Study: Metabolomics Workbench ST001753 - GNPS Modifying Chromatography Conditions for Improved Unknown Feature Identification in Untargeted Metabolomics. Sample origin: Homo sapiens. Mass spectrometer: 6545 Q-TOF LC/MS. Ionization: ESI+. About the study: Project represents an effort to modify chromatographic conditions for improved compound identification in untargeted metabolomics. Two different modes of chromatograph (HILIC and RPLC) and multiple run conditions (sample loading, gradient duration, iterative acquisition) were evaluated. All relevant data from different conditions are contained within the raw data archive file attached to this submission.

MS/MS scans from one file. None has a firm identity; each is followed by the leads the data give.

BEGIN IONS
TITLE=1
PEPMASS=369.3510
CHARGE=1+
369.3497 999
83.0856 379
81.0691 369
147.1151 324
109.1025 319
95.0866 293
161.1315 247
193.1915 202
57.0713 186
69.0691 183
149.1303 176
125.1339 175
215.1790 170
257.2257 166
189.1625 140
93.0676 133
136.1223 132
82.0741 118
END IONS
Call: Fragments with one fitting formula: 161.1315 C12H17+, 83.0856 C6H11+, 81.0691 C6H9+, 69.0691 C5H9+.

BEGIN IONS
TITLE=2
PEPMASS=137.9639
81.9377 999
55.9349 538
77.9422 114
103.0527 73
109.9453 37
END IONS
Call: Likely inorganic or metal-containing ion.

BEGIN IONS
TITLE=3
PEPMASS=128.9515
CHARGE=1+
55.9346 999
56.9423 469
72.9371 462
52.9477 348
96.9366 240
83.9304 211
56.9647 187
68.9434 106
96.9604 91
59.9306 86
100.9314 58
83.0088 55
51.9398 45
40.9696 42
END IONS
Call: Likely inorganic or metal-containing ion.

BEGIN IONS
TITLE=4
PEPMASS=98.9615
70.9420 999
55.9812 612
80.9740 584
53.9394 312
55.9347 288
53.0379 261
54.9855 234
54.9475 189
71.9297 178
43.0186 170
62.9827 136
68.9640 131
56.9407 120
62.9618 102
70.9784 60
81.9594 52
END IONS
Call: Likely inorganic or metal-containing ion.

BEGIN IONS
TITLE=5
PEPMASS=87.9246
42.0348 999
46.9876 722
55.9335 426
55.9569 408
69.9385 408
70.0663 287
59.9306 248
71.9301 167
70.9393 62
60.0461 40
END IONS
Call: Likely inorganic or metal-containing ion.

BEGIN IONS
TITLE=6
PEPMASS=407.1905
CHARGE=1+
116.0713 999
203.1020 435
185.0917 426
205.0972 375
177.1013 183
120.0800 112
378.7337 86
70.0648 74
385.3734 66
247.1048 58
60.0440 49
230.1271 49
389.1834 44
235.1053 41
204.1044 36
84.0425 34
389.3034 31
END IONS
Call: Fragments with one fitting formula: 120.0800 C8H10N+, 116.0713 C5H10NO2+, 70.0648 C4H8N+.

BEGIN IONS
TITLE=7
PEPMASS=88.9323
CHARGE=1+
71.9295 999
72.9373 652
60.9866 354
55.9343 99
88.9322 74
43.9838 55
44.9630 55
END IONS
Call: Likely inorganic or metal-containing ion.

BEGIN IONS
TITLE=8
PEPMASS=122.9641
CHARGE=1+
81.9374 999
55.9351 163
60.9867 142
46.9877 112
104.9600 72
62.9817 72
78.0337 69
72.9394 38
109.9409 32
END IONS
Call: Likely inorganic or metal-containing ion.

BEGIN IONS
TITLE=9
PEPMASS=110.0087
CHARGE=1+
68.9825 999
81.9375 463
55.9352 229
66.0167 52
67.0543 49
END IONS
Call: Likely inorganic or metal-containing ion.

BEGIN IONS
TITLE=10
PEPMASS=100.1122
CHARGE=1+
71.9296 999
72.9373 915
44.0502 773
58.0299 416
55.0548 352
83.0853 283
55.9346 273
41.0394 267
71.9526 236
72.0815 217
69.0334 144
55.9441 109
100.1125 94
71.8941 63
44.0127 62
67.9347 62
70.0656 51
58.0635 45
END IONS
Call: Likely formula C6H13N ([M+H]+, ion C6H14N+). Much of the strong signal is not assigned to this ion.

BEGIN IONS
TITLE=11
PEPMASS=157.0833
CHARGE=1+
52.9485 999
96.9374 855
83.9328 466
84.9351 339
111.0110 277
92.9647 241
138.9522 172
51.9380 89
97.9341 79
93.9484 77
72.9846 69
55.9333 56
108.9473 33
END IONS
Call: Likely inorganic or metal-containing ion.

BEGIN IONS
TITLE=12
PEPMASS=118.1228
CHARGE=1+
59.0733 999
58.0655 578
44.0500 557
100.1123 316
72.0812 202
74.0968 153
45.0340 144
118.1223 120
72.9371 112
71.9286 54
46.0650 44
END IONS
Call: Likely N,N-Diethylethanolamine, CCN(CC)CCO (C6H15NO, [M+H]+). Class: Organonitrogen compounds.
Ranked candidates for C6H15NO [M+H]+: N,N-Diethylethanolamine, CCN(CC)CCO (80%); something else (20%)
Peak assignments: 118.1223 C6H16NO+ (precursor); 100.1123 C6H14N+; 74.0968 C4H12N+; 72.0812 C4H10N+; 58.0655 C3H8N+; 46.0650 C2H8N+; 45.0340 C2H5O+; 44.0500 C2H6N+

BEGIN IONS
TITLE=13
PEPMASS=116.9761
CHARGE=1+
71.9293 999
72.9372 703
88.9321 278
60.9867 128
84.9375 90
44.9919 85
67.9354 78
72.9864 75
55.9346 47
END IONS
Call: Likely inorganic or metal-containing ion.

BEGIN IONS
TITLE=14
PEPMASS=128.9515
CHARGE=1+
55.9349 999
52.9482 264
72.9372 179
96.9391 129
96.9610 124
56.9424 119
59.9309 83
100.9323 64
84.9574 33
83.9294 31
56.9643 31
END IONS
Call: Likely inorganic or metal-containing ion.

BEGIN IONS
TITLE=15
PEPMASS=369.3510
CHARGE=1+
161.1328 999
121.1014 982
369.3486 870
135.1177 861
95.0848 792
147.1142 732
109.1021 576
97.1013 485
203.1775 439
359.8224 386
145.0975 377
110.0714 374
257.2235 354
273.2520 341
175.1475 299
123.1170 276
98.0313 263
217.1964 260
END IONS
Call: Fragments with one fitting formula: 161.1328 C12H17+, 123.1170 C9H15+, 121.1014 C9H13+, 97.1013 C7H13+, 95.0848 C7H11+.

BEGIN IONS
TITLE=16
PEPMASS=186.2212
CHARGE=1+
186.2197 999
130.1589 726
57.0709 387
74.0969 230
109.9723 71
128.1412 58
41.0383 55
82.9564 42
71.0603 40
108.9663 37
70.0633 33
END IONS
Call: Ion formula probably C12H28N+. This spectrum alone may not be enough to confirm it.
Peak assignments: 186.2197 C12H28N+ (precursor); 130.1589 C8H20N+; 74.0969 C4H12N+; 41.0383 C3H5+

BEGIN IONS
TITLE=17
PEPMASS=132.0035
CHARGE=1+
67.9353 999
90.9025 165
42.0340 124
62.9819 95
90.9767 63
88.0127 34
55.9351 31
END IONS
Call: Likely inorganic or metal-containing ion.

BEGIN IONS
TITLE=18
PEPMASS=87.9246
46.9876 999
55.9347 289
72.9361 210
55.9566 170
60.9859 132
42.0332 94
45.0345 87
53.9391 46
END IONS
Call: Likely inorganic or metal-containing ion.

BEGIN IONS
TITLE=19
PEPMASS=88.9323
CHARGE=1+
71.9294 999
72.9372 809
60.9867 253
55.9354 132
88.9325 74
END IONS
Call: Likely inorganic or metal-containing ion.

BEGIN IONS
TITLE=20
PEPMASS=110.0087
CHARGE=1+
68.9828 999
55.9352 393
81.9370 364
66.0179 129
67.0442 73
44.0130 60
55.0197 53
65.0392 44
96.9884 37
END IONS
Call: Likely inorganic or metal-containing ion.

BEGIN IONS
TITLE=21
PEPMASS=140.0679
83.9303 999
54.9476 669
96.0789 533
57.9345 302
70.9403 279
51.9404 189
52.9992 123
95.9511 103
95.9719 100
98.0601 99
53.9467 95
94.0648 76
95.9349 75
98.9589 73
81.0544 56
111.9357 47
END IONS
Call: Ion formula probably C5H11NNaO2+. This spectrum alone may not be enough to confirm it. Much of the strong signal is not assigned to this ion.

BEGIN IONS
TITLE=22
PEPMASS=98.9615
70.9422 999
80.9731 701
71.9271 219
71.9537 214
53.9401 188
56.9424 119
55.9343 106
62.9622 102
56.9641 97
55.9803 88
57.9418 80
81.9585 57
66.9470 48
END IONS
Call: Likely inorganic or metal-containing ion.

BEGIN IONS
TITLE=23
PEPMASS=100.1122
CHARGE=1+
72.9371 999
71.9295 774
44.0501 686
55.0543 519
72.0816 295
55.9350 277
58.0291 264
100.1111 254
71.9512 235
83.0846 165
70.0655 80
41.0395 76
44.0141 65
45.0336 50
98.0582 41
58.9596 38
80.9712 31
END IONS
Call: Likely formula C6H13N ([M+H]+, ion C6H14N+). Much of the strong signal is not assigned to this ion.

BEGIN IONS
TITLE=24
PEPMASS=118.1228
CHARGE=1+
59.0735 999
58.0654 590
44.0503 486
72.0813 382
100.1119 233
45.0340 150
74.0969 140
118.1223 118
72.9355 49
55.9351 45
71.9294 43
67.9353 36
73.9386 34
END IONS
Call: Likely N,N-Diethylethanolamine, CCN(CC)CCO (C6H15NO, [M+H]+). Class: Organonitrogen compounds.
Ranked candidates for C6H15NO [M+H]+: N,N-Diethylethanolamine, CCN(CC)CCO (80%); something else (20%)
Peak assignments: 118.1223 C6H16NO+ (precursor); 100.1119 C6H14N+; 74.0969 C4H12N+; 72.0813 C4H10N+; 58.0654 C3H8N+; 45.0340 C2H5O+; 44.0503 C2H6N+

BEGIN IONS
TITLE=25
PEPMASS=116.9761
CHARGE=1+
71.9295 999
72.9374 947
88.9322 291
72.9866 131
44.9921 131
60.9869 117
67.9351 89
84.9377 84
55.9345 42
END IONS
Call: Likely inorganic or metal-containing ion.
